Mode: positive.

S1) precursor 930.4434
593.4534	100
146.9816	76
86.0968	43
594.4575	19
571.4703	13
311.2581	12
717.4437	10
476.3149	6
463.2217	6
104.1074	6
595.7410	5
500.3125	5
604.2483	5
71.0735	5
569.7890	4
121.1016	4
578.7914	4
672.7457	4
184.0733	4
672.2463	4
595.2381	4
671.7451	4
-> Fragments with one fitting formula: 104.1074 C5H14NO+, 86.0968 C5H12N+. No confident formula. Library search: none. Retention time: 55.2 min.

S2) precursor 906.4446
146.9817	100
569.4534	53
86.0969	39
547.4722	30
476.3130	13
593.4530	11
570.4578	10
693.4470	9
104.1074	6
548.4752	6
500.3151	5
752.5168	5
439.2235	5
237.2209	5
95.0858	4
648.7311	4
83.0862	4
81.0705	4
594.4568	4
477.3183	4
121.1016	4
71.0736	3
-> Fragments with one fitting formula: 104.1074 C5H14NO+, 86.0969 C5H12N+. No confident formula. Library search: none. Retention time: 55.3 min.

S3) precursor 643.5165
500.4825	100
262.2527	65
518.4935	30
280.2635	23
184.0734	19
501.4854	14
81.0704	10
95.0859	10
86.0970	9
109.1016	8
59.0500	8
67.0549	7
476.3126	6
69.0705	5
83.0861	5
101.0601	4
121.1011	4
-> [M+H]+ of C36H71N2O5P; a weak lead is CCCCCCCCCC=CCCC=CC(O)C(COP(=O)(O)CCN)NC(=O)CCCCCCCCCCCCCCC or something close to it. Class: Sphingolipids. (p = 0.52). Retention time: 55.3 min.
Candidates for C36H71N2O5P [M+H]+, with the chance of each: CCCCCCCCCC=CCCC=CC(O)C(COP(=O)(O)CCN)NC(=O)CCCCCCCCCCCCCCC 0.37 | something else 0.63
Peaks: 59.0500 C3H7O+ | 67.0549 C5H7+ | 69.0705 C5H9+ | 81.0704 C6H9+ | 83.0861 C6H11+ | 86.0970 C5H12N+ | 95.0859 C7H11+ | 101.0601 C5H9O2+ | 109.1016 C8H13+ | 121.1011 C9H13+ | 184.0734 C5H15NO4P+ | 262.2527 C18H32N+ | 280.2635 C18H34NO+ | 500.4825 C34H62NO+ | 518.4935 C34H64NO2+

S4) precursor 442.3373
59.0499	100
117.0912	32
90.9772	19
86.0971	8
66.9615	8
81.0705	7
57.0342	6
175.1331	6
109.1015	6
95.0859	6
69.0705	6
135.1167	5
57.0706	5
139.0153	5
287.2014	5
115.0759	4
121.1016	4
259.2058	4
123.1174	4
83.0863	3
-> [M+NH4]+ of C21H44O8; probably PPG (7), CC(O)COC(C)COC(C)COC(C)COC(C)COC(C)COC(C)CO or a near isomer. Class: Organooxygen compounds. (p = 0.89). Retention time: 55.0 min.
Candidates for C21H44O8 [M+NH4]+, with the chance of each: PPG (7), CC(O)COC(C)COC(C)COC(C)COC(C)COC(C)COC(C)CO 0.33 | CC(O)COCC(C)OCC(C)OCC(C)OCC(C)OCC(C)OCC(C)O 0.06 | something else 0.61
Peaks: 57.0342 C3H5O+ | 57.0706 C4H9+ | 59.0499 C3H7O+ | 69.0705 C5H9+ | 81.0705 C6H9+ | 95.0859 C7H11+ | 109.1015 C8H13+ | 115.0759 C6H11O2+ | 117.0912 C6H13O2+ | 121.1016 C9H13+ | 123.1174 C9H15+ | 135.1167 C10H15+ | 175.1331 C9H19O3+

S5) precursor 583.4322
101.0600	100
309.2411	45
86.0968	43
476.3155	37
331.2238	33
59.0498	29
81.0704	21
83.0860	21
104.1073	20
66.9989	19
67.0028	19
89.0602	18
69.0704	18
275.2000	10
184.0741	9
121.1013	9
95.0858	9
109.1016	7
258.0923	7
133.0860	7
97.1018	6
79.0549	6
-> Fragments with one fitting formula: 133.0860 C6H13O3+, 121.1013 C9H13+, 109.1016 C8H13+, 104.1073 C5H14NO+, 101.0600 C5H9O2+, 97.1018 C7H13+, 95.0858 C7H11+, 89.0602 C4H9O2+, 86.0968 C5H12N+, 83.0860 C6H11+, 81.0704 C6H9+, 79.0549 C6H7+, 69.0704 C5H9+, 59.0498 C3H7O+. No confident formula. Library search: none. Retention time: 55.2 min.

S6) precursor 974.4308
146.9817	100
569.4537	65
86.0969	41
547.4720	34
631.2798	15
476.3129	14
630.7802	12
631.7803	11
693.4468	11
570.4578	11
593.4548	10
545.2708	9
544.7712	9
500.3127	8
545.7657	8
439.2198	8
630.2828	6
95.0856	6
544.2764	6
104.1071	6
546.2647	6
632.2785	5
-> Fragments with one fitting formula: 104.1071 C5H14NO+, 95.0856 C7H11+, 86.0969 C5H12N+. No confident formula. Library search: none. Retention time: 55.1 min.

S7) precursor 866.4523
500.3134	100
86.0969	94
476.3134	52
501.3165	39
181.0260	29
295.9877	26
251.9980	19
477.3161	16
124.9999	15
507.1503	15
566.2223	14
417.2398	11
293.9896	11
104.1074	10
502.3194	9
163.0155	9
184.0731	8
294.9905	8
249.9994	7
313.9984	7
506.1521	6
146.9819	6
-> Fragments with one fitting formula: 104.1074 C5H14NO+, 86.0969 C5H12N+. No confident formula. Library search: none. Retention time: 55.0 min.

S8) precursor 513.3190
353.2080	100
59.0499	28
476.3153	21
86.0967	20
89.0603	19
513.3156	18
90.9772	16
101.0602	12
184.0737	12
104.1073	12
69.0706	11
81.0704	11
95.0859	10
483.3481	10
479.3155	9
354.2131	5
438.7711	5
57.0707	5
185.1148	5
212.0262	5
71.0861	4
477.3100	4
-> Fragments with one fitting formula: 104.1073 C5H14NO+, 101.0602 C5H9O2+, 95.0859 C7H11+, 89.0603 C4H9O2+, 86.0967 C5H12N+, 81.0704 C6H9+. No confident formula. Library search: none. Retention time: 55.0 min.

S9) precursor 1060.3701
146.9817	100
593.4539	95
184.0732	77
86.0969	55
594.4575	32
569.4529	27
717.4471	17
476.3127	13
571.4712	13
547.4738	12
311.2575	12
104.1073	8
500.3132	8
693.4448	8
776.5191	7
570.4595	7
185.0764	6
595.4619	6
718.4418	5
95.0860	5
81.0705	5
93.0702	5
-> Fragments with one fitting formula: 104.1073 C5H14NO+, 95.0860 C7H11+, 86.0969 C5H12N+, 81.0705 C6H9+. No confident formula. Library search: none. Retention time: 55.2 min.

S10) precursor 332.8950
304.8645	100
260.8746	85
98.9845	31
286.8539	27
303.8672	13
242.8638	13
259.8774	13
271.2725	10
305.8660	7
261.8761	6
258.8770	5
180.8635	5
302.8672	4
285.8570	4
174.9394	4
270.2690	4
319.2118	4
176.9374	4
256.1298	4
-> Likely inorganic or metal-containing ion. (p = 0.80). Retention time: 54.9 min.

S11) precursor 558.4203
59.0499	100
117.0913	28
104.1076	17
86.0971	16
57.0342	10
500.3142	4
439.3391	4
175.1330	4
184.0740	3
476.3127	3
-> Likely PPG (9), CC(O)COC(C)COC(C)COC(C)COC(C)COC(C)COC(C)COC(C)COC(C)CO (C27H56O10, [M+NH4]+). Class: Organooxygen compounds. (p = 0.89). Retention time: 54.9 min.
Candidates for C27H56O10 [M+NH4]+, with the chance of each: PPG (9), CC(O)COC(C)COC(C)COC(C)COC(C)COC(C)COC(C)COC(C)COC(C)CO 0.89 | something else 0.11
Peaks: 57.0342 C3H5O+ | 59.0499 C3H7O+ | 117.0913 C6H13O2+

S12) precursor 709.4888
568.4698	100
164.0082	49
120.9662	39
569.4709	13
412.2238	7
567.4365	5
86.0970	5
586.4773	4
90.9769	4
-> C37H71N2NaO7P+; most likely C37H71N2O7P as [M+Na]+. No structure assigned. Class: Organic phosphoric acids and derivatives. (p = 0.94). Retention time: 55.1 min.
Peaks: 86.0970 C5H12N+ | 164.0082 C2H8NNaO4P+ | 412.2238 C19H36NNaO5P+ | 568.4698 C35H63NNaO3+

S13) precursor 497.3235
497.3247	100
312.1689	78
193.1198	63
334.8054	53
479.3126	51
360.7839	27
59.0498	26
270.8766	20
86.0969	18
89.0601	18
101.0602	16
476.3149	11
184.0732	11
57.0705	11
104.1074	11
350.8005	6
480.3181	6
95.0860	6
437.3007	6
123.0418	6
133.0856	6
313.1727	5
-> Fragments with one fitting formula: 104.1074 C5H14NO+, 101.0602 C5H9O2+, 95.0860 C7H11+, 89.0601 C4H9O2+, 86.0969 C5H12N+, 59.0498 C3H7O+, 57.0705 C4H9+. No confident formula. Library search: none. Retention time: 54.9 min.

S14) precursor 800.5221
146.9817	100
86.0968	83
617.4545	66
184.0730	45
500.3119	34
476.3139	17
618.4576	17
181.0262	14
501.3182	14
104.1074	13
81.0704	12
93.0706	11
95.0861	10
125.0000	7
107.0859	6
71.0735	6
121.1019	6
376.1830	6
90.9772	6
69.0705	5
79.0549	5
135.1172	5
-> Tentatively the lipid PC 36:6 (C44H76NO8P, [M+Na]+). (p = 0.59). Retention time: 54.8 min.
Peaks: 69.0705 C5H9+ | 79.0549 C6H7+ | 81.0704 C6H9+ | 86.0968 C5H12N+ | 93.0706 C7H9+ | 95.0861 C7H11+ | 104.1074 C5H14NO+ | 107.0859 C8H11+ | 121.1019 C9H13+ | 135.1172 C10H15+ | 146.9817 C2H5NaO4P+ | 500.3119 C24H48NNaO6P+

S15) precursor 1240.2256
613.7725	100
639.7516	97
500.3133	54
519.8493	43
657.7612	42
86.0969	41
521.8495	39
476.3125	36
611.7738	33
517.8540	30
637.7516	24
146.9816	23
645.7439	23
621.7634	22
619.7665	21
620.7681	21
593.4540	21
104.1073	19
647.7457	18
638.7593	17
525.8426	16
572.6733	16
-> Fragments with one fitting formula: 104.1073 C5H14NO+, 86.0969 C5H12N+. No confident formula. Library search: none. Retention time: 55.1 min.

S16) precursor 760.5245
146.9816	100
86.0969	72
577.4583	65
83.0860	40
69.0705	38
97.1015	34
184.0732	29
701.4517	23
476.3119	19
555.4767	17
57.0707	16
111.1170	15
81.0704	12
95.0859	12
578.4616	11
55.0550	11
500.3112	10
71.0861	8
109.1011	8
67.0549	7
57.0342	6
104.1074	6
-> C42H76NNaO7P+; most likely C42H76NO7P as [M+Na]+. No structure assigned. Class: Glycerophospholipids. (p = 0.83). Retention time: 55.0 min.
Peaks: 55.0550 C4H7+ | 57.0342 C3H5O+ | 57.0707 C4H9+ | 67.0549 C5H7+ | 69.0705 C5H9+ | 71.0861 C5H11+ | 81.0704 C6H9+ | 83.0860 C6H11+ | 86.0969 C5H12N+ | 95.0859 C7H11+ | 97.1015 C7H13+ | 104.1074 C5H14NO+ | 109.1011 C8H13+ | 111.1170 C8H15+ | 146.9816 C2H5NaO4P+ | 476.3119 C22H48NNaO6P+ | 500.3112 C24H48NNaO6P+ | 555.4767 C35H64NaO3+ | 701.4517 C39H67NaO7P+

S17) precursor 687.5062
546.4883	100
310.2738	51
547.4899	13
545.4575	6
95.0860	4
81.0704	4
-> Best ion formula, uncertain: C37H72N2O7P+. (p = 0.69). Retention time: 55.1 min.
Peaks: 95.0860 C7H11+ | 545.4575 C35H61O4+ | 546.4883 C35H64NO3+

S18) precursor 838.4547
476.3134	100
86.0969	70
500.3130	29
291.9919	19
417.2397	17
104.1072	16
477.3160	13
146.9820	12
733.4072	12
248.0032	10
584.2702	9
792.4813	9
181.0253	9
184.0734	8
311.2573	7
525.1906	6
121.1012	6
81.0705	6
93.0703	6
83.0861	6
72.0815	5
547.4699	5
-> Fragments with one fitting formula: 121.1012 C9H13+, 104.1072 C5H14NO+, 93.0703 C7H9+, 86.0969 C5H12N+, 83.0861 C6H11+, 81.0705 C6H9+, 72.0815 C4H10N+. No confident formula. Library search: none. Retention time: 54.9 min.

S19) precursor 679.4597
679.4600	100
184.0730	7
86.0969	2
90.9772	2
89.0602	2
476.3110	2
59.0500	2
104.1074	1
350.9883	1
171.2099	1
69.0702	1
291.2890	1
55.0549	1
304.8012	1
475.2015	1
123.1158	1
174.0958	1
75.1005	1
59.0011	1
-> Fragments with one fitting formula: 104.1074 C5H14NO+, 89.0602 C4H9O2+, 86.0969 C5H12N+, 69.0702 C5H9+. No confident formula. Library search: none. Retention time: 55.0 min.

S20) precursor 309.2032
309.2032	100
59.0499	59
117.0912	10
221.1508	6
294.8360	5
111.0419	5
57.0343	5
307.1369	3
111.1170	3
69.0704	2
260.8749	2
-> [M+Na]+ of C16H30O4; a weak lead is 2,2,4-Trimethyl-1,3-pentadienol diisobutyrate, CC(C)C(=O)OCC(C)(C)C(OC(=O)C(C)C)C(C)C or something close to it. (p = 0.60). Retention time: 55.1 min.
Candidates for C16H30O4 [M+Na]+, with the chance of each: 2,2,4-Trimethyl-1,3-pentadienol diisobutyrate, CC(C)C(=O)OCC(C)(C)C(OC(=O)C(C)C)C(C)C 0.30 | something else 0.70
Peaks: 57.0343 C3H5O+ | 59.0499 C3H7O+ | 111.0419 C4H8NaO2+ | 111.1170 C8H15+ | 117.0912 C6H13O2+ | 309.2032 precursor

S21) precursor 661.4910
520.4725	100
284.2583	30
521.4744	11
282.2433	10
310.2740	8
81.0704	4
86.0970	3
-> C35H70N2O7P+; most likely C35H69N2O7P as [M+H]+. No structure assigned. (p = 0.84). Retention time: 55.2 min.
Peaks: 282.2433 C17H32NO2+ | 284.2583 C17H34NO2+ | 310.2740 C19H36NO2+ | 520.4725 C33H62NO3+

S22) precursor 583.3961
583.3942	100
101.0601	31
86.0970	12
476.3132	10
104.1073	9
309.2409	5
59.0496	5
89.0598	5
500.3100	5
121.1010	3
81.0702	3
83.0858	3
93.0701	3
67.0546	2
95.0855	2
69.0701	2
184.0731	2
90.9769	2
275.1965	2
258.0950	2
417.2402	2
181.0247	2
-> Fragments with one fitting formula: 104.1073 C5H14NO+, 101.0601 C5H9O2+, 95.0855 C7H11+, 93.0701 C7H9+, 89.0598 C4H9O2+, 86.0970 C5H12N+, 83.0858 C6H11+, 81.0702 C6H9+, 69.0701 C5H9+, 67.0546 C5H7+, 59.0496 C3H7O+. No confident formula. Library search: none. Retention time: 55.3 min.

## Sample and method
Organism: Bathymodiolus brooksi
Mass spectrometer: Q Exactive
Preparation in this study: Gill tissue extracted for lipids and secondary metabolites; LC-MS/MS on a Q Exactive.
Material: gill tissue
Dataset: Bathymodiolus comp
Tags: metabolomics
Accession: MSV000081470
